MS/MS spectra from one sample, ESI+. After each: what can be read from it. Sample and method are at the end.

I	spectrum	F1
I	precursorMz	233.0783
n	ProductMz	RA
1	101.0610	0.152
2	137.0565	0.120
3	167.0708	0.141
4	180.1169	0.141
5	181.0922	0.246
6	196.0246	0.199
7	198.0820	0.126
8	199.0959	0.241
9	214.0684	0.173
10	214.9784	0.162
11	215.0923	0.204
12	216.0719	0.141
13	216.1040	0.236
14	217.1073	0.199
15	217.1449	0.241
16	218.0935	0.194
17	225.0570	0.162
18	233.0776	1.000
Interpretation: Tentative composition C11H14NaO4+. This ion alone may not settle the call. Some main peaks are unassigned, so the spectrum may be mixed. Elutes at 53 s.

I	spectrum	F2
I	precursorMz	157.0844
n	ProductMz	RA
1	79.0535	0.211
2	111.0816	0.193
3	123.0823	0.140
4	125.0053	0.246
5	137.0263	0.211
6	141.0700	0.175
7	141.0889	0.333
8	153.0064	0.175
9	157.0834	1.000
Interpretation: Tentative composition C6H14NaO3+. This scan alone may not settle the call. Elutes at 55 s.

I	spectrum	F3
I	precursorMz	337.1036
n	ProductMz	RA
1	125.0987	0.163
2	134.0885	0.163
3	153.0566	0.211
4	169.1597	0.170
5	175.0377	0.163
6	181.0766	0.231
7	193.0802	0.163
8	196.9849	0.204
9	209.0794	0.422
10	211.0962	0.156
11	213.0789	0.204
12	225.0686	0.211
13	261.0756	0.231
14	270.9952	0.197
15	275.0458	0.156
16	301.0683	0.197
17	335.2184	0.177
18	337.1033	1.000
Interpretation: Tentative composition C18H18NaO5+. This ion alone may not settle the call. Elutes at 56 s.

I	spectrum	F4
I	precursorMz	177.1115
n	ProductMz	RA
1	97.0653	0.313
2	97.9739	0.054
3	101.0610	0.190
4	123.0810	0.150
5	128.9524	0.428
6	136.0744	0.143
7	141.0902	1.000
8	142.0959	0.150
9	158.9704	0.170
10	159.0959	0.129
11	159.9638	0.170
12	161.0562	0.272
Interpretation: Ion C8H17O4+, likely [M+H]+ of C8H16O4; structure open. Elutes at 58 s.
Peak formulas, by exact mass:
- 141.0902 = C8H13O2+ (loss of 2 H2O)
- 123.0810 = C8H11O+ (loss of 3 H2O)
- 101.0610 = C5H9O2+ (loss of C3H8O2)
- 97.0653 = C6H9O+ (loss of C2H8O3)

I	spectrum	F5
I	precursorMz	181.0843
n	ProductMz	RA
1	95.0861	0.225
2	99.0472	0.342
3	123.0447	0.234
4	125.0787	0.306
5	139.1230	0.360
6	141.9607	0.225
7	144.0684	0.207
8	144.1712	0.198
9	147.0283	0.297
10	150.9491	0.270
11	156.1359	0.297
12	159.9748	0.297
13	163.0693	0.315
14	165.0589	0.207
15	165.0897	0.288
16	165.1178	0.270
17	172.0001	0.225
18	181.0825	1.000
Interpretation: Tentative composition C8H14NaO3+. This ion alone may not settle the call. Some main peaks are unassigned, so the spectrum may be mixed. Elutes at 59 s.

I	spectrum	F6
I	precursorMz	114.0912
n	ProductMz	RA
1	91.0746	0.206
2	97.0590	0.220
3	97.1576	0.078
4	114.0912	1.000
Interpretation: Ion formula C6H12NO+; adduct and structure open. This scan alone may not settle the call. Elutes at 63 s.

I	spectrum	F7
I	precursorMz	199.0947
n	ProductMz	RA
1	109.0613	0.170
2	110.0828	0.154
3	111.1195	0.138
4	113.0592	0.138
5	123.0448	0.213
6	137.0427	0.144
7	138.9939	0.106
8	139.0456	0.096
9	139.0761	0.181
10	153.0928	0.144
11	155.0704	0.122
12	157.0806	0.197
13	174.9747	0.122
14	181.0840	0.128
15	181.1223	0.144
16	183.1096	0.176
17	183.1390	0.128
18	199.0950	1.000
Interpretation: Tentative composition C10H15O4+. This scan alone may not settle the call. Elutes at 65 s.

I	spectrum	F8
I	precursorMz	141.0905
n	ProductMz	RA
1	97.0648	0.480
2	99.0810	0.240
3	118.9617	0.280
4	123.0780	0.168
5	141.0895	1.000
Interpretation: Ion C8H13O2+, likely [M+H]+ of C8H12O2; structure open. Elutes at 67 s.
Possible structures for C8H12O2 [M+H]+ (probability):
- 4-(oxolan-2-yl)but-3-enal, O=CCC=CC1CCCO1: 0.08
- 4-oxo-oct-2-enal, CCCCC(=O)C=CC=O: 0.03
- not listed: 0.89
Peak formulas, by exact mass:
- 141.0895 = C8H13O2+ (precursor)
- 99.0810 = C6H11O+ (loss of C2H2O)
- 97.0648 = C6H9O+ (loss of C2H4O)

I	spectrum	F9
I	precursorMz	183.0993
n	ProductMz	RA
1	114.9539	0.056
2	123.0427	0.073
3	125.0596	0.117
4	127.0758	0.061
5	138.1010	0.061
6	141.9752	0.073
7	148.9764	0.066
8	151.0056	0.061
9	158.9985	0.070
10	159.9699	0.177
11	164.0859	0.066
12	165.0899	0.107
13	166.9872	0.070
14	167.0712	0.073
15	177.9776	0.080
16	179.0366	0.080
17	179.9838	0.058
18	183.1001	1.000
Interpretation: Tentative composition C10H15O3+. This scan alone may not settle the call. Elutes at 76 s.

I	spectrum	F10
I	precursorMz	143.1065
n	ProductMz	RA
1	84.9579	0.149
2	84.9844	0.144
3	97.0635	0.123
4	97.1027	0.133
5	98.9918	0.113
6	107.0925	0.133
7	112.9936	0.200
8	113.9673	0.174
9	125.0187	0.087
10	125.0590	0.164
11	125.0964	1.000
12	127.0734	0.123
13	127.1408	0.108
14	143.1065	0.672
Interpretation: Ion C8H15O2+, likely [M+H]+ of C8H14O2; structure open. Elutes at 77 s.

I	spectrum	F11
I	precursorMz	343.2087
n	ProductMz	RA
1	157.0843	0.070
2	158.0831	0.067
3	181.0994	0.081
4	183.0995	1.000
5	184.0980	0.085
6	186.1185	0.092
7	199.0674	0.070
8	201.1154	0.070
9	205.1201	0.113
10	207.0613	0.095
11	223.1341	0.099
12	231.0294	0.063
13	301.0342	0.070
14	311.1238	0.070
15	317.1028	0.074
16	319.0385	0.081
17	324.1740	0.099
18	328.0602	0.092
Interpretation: Tentative composition C16H32NaO6+. Elutes at 78 s.
Peak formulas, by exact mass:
- 223.1341 = C13H19O3+ (loss of C3H13NaO3)
- 205.1201 = C13H17O2+ (loss of C3H15NaO4)

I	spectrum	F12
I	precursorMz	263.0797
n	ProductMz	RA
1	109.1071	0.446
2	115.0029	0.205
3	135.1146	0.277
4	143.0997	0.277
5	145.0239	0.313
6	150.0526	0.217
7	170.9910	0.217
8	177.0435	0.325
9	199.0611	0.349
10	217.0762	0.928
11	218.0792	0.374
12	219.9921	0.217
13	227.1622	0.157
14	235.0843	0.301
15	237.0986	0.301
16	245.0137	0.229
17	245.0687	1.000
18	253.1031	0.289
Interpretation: Mass differences fit H2O to 245.0687, CO to 235.0843, CH2O2 to 217.0762. Low-mass fragments fit 115.0029 C4H3O4+. Elutes at 84 s.

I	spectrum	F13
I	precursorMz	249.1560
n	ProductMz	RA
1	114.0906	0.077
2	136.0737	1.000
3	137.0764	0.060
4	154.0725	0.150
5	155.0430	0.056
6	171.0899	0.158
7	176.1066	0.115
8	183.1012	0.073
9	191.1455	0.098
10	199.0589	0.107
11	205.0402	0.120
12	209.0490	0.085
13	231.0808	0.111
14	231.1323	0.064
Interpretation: Ion formula C12H22N2NaO2+; adduct and structure open. This scan alone may not settle the call. Elutes at 87 s.
Peak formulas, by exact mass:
- 136.0737 = C6H11NNaO+ (loss of C6H11NO)
- 114.0906 = C6H12NO+ (loss of C6H10NNaO)

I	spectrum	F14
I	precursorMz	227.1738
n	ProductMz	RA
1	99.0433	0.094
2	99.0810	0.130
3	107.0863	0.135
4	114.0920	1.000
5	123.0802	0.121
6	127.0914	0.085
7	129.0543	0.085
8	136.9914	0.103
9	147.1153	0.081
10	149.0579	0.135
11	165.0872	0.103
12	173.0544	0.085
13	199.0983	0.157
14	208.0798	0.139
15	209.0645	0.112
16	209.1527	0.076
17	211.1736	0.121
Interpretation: Ion formula C12H23N2O2+; adduct and structure open. This scan alone may not settle the call. Elutes at 88 s.
Peak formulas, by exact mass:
- 147.1153 = C11H15+ (loss of CH8N2O2)
- 123.0802 = C8H11O+ (loss of C4H12N2O)
- 114.0920 = C6H12NO+ (loss of C6H11NO)
- 107.0863 = C8H11+ (loss of C4H12N2O2)
- 99.0810 = C6H11O+ (loss of C6H12N2O)
- 99.0433 = C5H7O2+ (loss of C7H16N2)

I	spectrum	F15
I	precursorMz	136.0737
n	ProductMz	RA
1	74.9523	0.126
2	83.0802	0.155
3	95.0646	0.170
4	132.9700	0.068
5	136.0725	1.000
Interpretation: Tentative composition C6H11NNaO+. This scan alone may not settle the call. Elutes at 88 s.

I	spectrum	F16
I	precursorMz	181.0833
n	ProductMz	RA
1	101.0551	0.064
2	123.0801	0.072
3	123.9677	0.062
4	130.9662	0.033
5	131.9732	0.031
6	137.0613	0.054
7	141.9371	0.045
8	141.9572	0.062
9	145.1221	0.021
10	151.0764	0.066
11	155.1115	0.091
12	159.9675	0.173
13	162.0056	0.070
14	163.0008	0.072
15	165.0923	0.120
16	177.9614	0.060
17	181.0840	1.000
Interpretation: Ion formula C8H14NaO3+; adduct and structure open. This ion alone may not settle the call. Elutes at 98 s.

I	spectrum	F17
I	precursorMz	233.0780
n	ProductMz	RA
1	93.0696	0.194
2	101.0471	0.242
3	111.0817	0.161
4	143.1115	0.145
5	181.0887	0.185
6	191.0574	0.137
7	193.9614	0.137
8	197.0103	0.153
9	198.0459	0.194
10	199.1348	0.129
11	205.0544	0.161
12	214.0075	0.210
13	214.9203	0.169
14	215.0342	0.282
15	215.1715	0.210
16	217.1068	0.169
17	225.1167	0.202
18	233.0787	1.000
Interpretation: Tentative composition C11H14NaO4+. This ion alone may not settle the call. Some main peaks are unassigned, so the spectrum may be mixed. Elutes at 98 s.

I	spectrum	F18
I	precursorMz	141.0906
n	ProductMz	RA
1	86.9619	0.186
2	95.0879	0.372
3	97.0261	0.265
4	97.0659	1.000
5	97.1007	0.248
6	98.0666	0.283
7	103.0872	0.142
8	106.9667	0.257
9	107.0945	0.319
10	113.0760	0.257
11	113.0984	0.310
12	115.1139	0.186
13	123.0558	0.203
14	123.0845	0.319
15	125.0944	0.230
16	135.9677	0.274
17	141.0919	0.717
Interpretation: Ion formula C8H13O2+; adduct and structure open. Elutes at 100 s.

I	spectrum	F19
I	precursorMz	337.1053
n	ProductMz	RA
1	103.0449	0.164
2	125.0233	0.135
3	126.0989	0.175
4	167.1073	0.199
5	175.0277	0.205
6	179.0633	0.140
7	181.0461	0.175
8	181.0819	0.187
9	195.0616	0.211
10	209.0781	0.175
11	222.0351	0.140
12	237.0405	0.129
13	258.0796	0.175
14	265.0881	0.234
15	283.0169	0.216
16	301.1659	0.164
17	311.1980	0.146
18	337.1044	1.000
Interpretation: Tentative composition C18H18NaO5+. This ion alone may not settle the call. Elutes at 107 s.

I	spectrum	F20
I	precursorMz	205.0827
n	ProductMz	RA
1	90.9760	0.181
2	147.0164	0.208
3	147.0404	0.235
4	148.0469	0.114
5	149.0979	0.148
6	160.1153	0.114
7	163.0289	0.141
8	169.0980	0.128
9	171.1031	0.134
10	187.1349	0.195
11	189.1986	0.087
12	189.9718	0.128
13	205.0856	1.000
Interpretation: Ion formula C10H14NaO3+; adduct and structure open. This ion alone may not settle the call. Elutes at 111 s.

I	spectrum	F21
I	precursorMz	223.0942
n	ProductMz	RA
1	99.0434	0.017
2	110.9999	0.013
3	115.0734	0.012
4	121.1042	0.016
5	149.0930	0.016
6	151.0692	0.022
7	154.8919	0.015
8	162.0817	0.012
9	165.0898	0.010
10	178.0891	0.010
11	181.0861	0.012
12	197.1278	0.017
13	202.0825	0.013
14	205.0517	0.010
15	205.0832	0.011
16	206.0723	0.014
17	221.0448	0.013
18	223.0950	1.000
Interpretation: Tentative composition C10H16NaO4+. This scan alone may not settle the call. Elutes at 117 s.

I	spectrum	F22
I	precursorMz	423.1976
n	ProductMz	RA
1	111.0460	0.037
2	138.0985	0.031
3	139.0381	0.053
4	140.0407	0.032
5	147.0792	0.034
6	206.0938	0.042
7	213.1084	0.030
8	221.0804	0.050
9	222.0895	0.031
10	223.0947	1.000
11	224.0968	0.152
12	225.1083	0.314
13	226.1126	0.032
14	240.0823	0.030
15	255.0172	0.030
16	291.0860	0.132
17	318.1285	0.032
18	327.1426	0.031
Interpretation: Tentative composition C20H32NaO8+. Elutes at 117 s.
Peak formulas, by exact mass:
- 291.0860 = C13H16NaO6+ (loss of C7H16O2)
- 225.1083 = C10H18NaO4+ (loss of C10H14O4)

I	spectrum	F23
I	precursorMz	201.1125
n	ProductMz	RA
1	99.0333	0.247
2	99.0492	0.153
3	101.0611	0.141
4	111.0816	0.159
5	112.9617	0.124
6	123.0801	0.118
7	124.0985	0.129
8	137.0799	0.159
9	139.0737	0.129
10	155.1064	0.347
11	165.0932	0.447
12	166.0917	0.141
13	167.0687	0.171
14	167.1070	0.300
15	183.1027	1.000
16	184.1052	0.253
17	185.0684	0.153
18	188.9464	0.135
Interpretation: Tentative composition C10H17O4+. Elutes at 121 s.
Peak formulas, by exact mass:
- 183.1027 = C10H15O3+ (loss of H2O)
- 167.0687 = C9H11O3+ (loss of CH6O)
- 155.1064 = C9H15O2+ (loss of CH2O2)
- 139.0737 = C8H11O2+ (loss of C2H6O2)
- 137.0799 = C5H13O4+ (loss of C5H4)
- 123.0801 = C8H11O+ (loss of C2H6O3)
- 111.0816 = C7H11O+ (loss of C3H6O3)
- 101.0611 = C5H9O2+ (loss of C5H8O2)

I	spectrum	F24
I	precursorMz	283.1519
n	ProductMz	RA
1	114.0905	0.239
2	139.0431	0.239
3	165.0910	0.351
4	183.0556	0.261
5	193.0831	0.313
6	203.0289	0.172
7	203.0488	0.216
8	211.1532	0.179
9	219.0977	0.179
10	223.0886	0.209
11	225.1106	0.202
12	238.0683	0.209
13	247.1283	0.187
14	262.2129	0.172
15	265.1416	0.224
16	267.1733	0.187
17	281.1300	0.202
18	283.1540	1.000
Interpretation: Tentative composition C15H23O5+. This scan alone may not settle the call. Some main peaks are unassigned, so the spectrum may be mixed. Elutes at 121 s.

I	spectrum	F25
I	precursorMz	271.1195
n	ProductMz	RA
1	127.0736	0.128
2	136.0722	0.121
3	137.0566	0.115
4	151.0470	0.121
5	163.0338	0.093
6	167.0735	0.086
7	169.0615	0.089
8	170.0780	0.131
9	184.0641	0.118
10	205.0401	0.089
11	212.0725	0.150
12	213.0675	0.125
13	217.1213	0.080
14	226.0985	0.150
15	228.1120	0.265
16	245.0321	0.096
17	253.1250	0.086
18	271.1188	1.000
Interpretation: Mass differences fit HNCO to 228.1120, CH3NO to 226.0985. Formula candidates: C14H15N4O2+ (63% of fragment height). Elutes at 123 s.

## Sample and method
MS platform: maXis
Run type: blank
Method: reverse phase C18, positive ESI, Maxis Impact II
Title: Lululemon clothes study
